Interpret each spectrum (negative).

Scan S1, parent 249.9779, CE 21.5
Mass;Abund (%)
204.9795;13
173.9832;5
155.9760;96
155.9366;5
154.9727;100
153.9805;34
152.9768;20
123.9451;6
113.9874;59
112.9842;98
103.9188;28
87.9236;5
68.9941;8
Reads as inorganic or metal-containing ion. The spectrum may be mixed. It comes off at 1623 s.

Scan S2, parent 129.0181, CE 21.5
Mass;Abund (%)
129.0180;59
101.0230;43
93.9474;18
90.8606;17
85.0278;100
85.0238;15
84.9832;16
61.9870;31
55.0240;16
Reads as inorganic or metal-containing ion. This scan alone may not settle the call. The spectrum may be mixed. It comes off at 1619 s.

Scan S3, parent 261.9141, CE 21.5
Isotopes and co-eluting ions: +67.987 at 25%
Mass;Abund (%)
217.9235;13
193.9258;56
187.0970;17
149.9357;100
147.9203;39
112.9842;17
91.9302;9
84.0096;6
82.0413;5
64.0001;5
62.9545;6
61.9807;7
Reads as inorganic or metal-containing ion. It comes off at 1620 s.

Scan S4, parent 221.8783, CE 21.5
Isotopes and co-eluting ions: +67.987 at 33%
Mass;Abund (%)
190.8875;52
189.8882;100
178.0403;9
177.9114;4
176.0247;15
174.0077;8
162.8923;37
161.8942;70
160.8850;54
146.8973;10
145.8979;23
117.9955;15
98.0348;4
Reads as inorganic or metal-containing ion. It comes off at 1618 s.

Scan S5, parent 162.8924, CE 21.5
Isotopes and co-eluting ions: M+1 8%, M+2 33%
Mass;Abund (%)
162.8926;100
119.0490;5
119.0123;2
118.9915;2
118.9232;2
Reads as inorganic or metal-containing ion. This scan alone may not settle the call. It comes off at 1621 s.

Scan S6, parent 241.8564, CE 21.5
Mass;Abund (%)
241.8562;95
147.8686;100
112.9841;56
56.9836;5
Reads as inorganic or metal-containing ion. This scan alone may not settle the call. It comes off at 1621 s.

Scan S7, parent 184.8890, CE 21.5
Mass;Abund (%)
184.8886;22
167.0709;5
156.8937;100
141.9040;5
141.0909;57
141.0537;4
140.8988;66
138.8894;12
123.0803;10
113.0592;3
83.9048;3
Mass differences fit CO to 156.8937, CO2 to 140.8988. The spectrum may be mixed. It comes off at 1621 s.

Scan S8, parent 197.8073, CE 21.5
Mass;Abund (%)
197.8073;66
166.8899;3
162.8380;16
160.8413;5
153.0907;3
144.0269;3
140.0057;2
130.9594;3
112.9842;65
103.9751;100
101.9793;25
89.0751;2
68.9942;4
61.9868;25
Reads as inorganic or metal-containing ion. The spectrum may be mixed. It comes off at 1618 s.

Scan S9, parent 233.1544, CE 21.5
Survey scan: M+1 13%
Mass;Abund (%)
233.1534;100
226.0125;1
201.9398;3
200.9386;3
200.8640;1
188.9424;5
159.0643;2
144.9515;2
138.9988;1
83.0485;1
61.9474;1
Reads as inorganic or metal-containing ion. This scan alone may not settle the call. It comes off at 1616 s.

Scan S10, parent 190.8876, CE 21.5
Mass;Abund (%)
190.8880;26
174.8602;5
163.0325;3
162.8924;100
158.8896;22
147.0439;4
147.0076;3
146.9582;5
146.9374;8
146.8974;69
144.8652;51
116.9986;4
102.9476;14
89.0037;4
Reads as inorganic or metal-containing ion. The spectrum may be mixed. It comes off at 1618 s.

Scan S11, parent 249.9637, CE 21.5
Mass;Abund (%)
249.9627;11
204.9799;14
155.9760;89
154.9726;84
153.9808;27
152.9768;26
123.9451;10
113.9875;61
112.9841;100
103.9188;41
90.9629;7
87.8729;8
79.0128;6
Reads as inorganic or metal-containing ion. The spectrum may be mixed. It comes off at 1620 s.

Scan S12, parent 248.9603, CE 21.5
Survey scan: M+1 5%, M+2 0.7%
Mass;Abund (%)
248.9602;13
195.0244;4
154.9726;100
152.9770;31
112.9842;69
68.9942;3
Reads as inorganic or metal-containing ion. It comes off at 1620 s.

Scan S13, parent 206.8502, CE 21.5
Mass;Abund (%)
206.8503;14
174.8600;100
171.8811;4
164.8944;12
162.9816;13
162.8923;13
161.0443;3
Reads as inorganic or metal-containing ion. The spectrum may be mixed. It comes off at 1616 s.

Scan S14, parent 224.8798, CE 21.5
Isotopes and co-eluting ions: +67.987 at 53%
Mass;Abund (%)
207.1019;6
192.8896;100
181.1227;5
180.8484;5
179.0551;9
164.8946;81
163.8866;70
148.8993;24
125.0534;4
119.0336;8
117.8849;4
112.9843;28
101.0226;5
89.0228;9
Reads as inorganic or metal-containing ion. It comes off at 1623 s.

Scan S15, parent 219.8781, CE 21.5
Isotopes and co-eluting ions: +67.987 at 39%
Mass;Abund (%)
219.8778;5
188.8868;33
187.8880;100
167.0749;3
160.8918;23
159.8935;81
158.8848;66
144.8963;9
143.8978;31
Reads as inorganic or metal-containing ion. It comes off at 1617 s.

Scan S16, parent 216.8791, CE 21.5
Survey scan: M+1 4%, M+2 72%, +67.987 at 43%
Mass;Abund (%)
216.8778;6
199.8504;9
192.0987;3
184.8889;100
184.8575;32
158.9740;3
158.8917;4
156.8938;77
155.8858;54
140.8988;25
Reads as inorganic or metal-containing ion. It comes off at 1618 s.

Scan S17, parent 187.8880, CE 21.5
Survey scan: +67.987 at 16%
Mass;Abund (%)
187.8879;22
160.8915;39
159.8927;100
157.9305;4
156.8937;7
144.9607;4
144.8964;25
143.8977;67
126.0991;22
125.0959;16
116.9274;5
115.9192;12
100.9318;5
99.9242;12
Reads as inorganic or metal-containing ion. It comes off at 1615 s.

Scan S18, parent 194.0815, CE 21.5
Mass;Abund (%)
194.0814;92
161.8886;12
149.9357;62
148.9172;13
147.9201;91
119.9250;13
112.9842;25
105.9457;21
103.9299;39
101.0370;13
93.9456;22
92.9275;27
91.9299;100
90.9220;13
Reads as inorganic or metal-containing ion. The spectrum may be mixed. It comes off at 1619 s.

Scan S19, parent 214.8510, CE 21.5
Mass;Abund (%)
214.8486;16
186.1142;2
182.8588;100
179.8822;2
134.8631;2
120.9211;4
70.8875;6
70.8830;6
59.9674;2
Reads as inorganic or metal-containing ion. This scan alone may not settle the call. The spectrum may be mixed. It comes off at 1617 s.

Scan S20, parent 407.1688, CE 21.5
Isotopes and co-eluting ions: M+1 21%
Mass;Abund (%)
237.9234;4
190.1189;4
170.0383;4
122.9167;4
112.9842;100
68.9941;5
Ion formula C19H26F3O6-; adduct and structure open. This ion alone may not settle the call. It comes off at 1618 s.

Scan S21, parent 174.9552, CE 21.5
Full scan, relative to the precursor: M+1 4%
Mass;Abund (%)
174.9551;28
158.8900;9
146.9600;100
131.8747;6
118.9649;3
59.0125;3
Reads as inorganic or metal-containing ion. It comes off at 1616 s.

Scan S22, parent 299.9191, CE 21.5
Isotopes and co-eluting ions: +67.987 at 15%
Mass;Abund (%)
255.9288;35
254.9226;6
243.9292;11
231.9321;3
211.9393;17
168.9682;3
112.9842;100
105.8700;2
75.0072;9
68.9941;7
Reads as inorganic or metal-containing ion. It comes off at 1615 s.

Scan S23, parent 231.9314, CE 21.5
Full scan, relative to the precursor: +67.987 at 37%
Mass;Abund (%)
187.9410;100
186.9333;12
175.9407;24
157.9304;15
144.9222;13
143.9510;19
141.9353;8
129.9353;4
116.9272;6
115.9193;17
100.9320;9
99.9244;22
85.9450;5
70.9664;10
Reads as inorganic or metal-containing ion. It comes off at 1619 s.

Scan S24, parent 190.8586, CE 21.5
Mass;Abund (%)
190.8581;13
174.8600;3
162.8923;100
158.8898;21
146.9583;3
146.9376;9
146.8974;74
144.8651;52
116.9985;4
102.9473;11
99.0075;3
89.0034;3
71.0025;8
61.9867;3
Reads as inorganic or metal-containing ion. The spectrum may be mixed. It comes off at 1623 s.

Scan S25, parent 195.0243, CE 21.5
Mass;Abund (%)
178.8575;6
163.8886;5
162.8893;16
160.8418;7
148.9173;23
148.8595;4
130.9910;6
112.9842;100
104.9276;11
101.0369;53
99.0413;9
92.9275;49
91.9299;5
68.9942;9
Reads as inorganic or metal-containing ion. The spectrum may be mixed. It comes off at 1621 s.

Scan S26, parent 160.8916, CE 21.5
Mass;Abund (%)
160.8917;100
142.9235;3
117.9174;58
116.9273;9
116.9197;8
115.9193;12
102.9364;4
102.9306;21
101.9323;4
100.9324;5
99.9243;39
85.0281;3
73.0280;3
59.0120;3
Reads as inorganic or metal-containing ion. The spectrum may be mixed. It comes off at 1615 s.

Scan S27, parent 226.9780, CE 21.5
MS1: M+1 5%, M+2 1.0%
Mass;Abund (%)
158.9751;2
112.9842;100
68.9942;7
Reads as inorganic or metal-containing ion. This scan alone may not settle the call. It comes off at 1617 s.

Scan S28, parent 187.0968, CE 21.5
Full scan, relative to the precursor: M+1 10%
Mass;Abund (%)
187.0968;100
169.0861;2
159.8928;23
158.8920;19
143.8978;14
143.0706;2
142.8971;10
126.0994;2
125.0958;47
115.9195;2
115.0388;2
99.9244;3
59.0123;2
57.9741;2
Reads as inorganic or metal-containing ion. This scan alone may not settle the call. It comes off at 1621 s.

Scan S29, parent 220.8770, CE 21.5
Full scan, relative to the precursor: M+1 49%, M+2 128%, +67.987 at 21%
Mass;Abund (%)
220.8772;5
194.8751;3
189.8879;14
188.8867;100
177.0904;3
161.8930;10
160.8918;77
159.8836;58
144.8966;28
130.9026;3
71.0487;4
Reads as inorganic or metal-containing ion. It comes off at 1617 s.

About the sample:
Species: Solanum lycopersicum
Acquired on: Thermo Q Exactive Plus Orbitrap
Strain: Moneymaker
Treatment: control (no waterlogging)
Material: roots
Method: C30 reversed phase, negative mode
Extract: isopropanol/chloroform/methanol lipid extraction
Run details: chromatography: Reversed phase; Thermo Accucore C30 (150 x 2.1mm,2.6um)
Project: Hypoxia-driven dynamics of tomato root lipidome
